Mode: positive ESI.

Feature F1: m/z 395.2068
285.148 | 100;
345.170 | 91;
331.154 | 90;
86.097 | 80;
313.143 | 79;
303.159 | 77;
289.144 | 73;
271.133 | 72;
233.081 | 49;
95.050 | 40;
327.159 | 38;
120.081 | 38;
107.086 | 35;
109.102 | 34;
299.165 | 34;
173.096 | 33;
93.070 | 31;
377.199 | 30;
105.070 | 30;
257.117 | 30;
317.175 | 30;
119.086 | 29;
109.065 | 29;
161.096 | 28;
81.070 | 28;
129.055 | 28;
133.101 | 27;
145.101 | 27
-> Small ions: 145.101 C11H13+, 133.101 C10H13+, 129.055 C6H9O3+, 119.086 C9H11+, 109.102 C8H13+, 109.065 C7H9O+, 107.086 C8H11+, 105.070 C8H9+, 95.050 C6H7O+, 93.070 C7H9+, 86.097 C5H12N+, 81.070 C6H9+. Possible markers: 86.097 (leucine or isoleucine immonium). Observed at 394 s.

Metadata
Study organism: Lingulodinium
Mass spectrometer: Q Exactive
Preparation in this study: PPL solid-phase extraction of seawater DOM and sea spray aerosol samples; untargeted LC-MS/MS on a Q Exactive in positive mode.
Run details: setting: coastal pier, red tide bloom; material: seawater dissolved organic matter (PPL extracted); method: positive mode
Study: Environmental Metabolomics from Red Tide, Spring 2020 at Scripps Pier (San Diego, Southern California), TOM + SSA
